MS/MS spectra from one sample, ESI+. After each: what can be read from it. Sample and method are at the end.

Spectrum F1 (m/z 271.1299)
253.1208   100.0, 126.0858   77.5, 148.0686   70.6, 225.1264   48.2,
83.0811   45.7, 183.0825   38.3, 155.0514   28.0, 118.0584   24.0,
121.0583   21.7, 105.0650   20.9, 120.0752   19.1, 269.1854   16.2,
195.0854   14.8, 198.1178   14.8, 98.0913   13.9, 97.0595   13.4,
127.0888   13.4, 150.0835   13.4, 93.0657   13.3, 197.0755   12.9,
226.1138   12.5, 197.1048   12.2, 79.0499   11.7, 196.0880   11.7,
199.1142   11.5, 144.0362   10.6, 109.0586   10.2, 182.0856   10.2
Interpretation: Mass differences fit H2O to 253.1208, CH2O2 to 225.1264. Observed at 254 s.

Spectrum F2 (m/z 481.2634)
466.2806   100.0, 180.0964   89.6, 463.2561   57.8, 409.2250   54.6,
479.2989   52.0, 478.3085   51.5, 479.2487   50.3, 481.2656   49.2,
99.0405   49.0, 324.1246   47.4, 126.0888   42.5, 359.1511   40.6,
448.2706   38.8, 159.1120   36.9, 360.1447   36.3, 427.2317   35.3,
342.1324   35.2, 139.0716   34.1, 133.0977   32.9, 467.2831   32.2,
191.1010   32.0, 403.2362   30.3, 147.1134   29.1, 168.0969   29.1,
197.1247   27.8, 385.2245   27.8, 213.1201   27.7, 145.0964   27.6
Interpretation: Mass differences fit H2O to 463.2561, 3 H2O to 427.2317. Observed at 259 s.

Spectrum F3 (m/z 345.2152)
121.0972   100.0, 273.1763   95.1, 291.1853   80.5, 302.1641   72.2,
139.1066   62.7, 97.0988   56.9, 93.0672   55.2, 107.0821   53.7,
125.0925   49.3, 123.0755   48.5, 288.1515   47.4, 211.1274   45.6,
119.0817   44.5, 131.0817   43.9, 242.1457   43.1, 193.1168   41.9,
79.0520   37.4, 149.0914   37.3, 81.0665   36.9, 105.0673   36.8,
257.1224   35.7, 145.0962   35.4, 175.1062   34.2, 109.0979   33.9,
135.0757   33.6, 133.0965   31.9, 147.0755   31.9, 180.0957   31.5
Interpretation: Mass differences fit 3 H2O to 291.1853. Observed at 262 s.

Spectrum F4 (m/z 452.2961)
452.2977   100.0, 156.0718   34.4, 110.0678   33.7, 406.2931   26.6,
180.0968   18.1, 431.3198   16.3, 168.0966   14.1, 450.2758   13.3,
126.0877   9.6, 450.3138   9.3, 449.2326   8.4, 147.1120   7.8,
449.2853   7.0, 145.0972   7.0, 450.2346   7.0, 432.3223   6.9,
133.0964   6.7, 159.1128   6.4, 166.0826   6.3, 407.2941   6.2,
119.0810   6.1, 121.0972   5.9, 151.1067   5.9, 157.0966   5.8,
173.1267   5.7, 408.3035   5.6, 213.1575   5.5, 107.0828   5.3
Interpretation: Mass differences fit CO2 to 408.3035, CH2O2 to 406.2931. Low-mass fragments fit 151.1067 C5H15N2O3+. Observed at 263 s.

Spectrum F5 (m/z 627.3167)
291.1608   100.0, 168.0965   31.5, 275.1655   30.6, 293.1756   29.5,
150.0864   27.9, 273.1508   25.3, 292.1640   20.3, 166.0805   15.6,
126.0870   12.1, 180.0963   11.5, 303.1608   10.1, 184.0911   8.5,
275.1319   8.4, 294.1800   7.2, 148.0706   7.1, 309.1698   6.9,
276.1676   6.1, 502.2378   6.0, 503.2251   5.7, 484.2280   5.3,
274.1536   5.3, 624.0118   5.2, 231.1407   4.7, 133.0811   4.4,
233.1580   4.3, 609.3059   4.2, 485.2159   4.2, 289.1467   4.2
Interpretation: Unknown. Observed at 266 s.

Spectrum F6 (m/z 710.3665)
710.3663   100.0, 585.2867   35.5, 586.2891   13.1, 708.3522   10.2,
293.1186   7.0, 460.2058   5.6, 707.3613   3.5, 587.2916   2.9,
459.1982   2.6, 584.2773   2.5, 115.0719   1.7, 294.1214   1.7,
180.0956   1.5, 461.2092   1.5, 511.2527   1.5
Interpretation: Ion formula probably C42H49N5NaO4+. Observed at 268 s.

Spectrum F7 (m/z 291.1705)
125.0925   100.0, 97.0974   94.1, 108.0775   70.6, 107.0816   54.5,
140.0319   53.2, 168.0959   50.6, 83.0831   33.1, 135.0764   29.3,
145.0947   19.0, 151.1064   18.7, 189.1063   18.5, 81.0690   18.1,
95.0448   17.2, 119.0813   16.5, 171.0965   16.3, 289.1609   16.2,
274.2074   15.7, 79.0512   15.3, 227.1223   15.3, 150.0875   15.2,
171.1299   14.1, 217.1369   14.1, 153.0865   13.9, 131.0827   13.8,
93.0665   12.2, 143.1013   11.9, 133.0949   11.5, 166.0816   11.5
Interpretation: Low-mass fragments fit 151.1064 C5H15N2O3+. Observed at 269 s.

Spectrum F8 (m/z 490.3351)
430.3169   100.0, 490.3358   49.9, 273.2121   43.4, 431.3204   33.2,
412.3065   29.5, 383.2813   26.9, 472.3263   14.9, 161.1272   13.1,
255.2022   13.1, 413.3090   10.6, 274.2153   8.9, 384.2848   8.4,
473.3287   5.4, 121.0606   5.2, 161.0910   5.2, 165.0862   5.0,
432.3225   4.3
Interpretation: Mass differences fit H2O to 472.3263, C2H4O2 to 430.3169. Low-mass fragments fit 161.0910 C6H13N2O3+. Observed at 274 s.

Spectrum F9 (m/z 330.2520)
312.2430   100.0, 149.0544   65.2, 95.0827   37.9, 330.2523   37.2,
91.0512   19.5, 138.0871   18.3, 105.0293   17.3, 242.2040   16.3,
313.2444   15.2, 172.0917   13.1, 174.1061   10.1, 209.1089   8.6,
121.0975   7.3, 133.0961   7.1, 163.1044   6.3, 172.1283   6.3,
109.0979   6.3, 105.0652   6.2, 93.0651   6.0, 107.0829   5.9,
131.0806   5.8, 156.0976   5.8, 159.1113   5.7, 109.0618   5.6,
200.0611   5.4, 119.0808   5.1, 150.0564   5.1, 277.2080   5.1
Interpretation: Ranked ion formulas (unconfirmed): C18H33N3NaO+ (62% of fragment height). Mass differences fit H2O to 312.2430. Low-mass fragments fit 133.0961 C5H13N2O2+. Observed at 278 s.

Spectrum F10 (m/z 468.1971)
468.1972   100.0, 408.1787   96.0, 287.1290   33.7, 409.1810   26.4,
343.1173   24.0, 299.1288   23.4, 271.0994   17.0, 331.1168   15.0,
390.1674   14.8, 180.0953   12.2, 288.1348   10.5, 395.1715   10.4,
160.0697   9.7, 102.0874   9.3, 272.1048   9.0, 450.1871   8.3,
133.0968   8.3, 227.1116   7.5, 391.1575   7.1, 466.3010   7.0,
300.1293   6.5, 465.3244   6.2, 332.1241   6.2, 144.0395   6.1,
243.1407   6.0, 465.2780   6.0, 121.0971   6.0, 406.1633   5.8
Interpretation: Ranked ion formulas (unconfirmed): C21H30N3O9+ (89% of fragment height). Mass differences fit C2H4O2 to 408.1787. Observed at 279 s.

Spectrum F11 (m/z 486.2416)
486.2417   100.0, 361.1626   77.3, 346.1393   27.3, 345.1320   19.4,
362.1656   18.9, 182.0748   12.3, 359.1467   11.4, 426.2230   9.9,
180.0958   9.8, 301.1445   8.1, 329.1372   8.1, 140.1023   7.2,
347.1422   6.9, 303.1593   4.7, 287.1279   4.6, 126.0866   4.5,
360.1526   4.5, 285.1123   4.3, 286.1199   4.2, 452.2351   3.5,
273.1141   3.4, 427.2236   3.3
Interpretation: Ranked ion formulas (unconfirmed): C26H36N3O4S+ (92% of fragment height); C29H32N3O4+ (92% of fragment height). Mass differences fit C2H4O2 to 426.2230. Observed at 282 s.

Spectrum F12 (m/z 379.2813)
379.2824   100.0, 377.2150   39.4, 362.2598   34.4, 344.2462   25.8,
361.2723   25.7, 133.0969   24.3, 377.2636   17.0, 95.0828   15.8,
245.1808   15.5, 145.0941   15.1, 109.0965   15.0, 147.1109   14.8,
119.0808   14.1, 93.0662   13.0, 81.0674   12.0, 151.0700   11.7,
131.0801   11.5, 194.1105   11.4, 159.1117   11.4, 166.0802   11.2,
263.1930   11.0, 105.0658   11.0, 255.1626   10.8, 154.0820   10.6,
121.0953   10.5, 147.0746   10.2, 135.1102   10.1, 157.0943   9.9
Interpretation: Mass differences fit H2O to 361.2723, H2O + NH3 to 344.2462. Low-mass fragments fit 131.0801 C5H11N2O2+. Observed at 282 s.

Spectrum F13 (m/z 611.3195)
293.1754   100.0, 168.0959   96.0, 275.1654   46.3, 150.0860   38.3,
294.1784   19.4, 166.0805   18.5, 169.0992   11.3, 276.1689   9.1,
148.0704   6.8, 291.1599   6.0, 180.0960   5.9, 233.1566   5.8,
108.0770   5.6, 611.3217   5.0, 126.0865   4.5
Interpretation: No annotation. Observed at 282 s.

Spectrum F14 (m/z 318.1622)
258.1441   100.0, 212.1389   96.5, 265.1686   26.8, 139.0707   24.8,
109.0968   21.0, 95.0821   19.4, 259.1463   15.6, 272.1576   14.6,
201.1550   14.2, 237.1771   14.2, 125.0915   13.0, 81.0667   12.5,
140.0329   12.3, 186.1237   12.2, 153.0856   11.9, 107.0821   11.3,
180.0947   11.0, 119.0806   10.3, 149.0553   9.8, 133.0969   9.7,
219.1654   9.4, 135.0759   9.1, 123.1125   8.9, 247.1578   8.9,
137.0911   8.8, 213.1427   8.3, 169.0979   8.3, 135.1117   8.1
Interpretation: Mass differences fit CH2O2 to 272.1576. Low-mass fragments fit 135.1117 C5H15N2O2+. Observed at 285 s.

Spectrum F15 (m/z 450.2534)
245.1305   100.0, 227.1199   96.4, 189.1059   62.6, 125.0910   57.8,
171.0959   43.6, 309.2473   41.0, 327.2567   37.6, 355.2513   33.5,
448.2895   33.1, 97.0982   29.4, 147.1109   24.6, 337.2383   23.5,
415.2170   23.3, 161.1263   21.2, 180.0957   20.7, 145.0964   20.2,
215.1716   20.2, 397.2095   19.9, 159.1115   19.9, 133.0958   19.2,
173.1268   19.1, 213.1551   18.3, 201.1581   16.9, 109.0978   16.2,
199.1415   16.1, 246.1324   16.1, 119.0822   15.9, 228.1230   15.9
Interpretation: Mass differences fit H2O + NH3 to 415.2170. Low-mass fragments fit 133.0958 C5H13N2O2+. Observed at 287 s.

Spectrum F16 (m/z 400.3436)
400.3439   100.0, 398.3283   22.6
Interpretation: Ion formula probably C23H46NO4+. Observed at 289 s.

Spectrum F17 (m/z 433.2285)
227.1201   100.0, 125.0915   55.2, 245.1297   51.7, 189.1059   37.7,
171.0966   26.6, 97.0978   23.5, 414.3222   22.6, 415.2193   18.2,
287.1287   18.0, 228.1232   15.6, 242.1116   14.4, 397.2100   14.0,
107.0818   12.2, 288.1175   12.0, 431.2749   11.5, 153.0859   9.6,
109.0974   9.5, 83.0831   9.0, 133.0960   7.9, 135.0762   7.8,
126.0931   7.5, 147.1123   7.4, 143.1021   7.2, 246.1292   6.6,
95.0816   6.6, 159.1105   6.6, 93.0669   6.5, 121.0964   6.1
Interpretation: Mass differences fit H2O to 415.2193, 2 H2O to 397.2100. Low-mass fragments fit 133.0960 C5H13N2O2+. Observed at 290 s.

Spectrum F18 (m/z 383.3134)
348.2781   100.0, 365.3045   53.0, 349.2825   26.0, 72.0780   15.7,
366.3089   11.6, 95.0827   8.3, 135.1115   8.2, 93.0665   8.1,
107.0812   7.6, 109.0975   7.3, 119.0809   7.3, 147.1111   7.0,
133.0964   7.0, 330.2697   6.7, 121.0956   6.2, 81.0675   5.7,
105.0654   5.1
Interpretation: Ranked ion formulas (unconfirmed): C19H39N6O2+ (82% of fragment height). If right, neutral C19H38N6O2, [M+H]+. Assuming C19H39N6O2+: peaks explained: 365.3045 C19H37N6O+, 348.2781 C19H34N5O+, 330.2697 C19H32N5+, 133.0964 C5H13N2O2+, 119.0809 C4H11N2O2+, 107.0812 C3H11N2O2+, 105.0654 C3H9N2O2+, 93.0665 C2H9N2O2+. Mass differences fit H2O to 365.3045, H2O + NH3 to 348.2781. Observed at 291 s.

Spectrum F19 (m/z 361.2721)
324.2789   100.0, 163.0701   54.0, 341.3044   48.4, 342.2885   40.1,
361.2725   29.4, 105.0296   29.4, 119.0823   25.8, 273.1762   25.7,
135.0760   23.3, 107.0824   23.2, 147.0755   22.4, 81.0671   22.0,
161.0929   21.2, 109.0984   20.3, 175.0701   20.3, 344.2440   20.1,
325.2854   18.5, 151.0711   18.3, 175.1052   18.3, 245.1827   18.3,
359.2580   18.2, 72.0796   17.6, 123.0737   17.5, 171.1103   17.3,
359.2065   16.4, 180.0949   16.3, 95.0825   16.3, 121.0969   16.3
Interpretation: Mass differences fit NH3 to 344.2440. Low-mass fragments fit 72.0796 C4H10N+. Observed at 292 s.

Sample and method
Organism or sample type: Homo sapiens
Instrument: impact
Run details: clinical group: healthy; method: C18 reverse phase, positive ESI, Bruker Maxis Impact; extract: methanol-water (1:1); material: feces
Data set: SEED Grants - - Fecal
Tags: GNPS, SEED Grants, Metabolomics, Fecal
Accession: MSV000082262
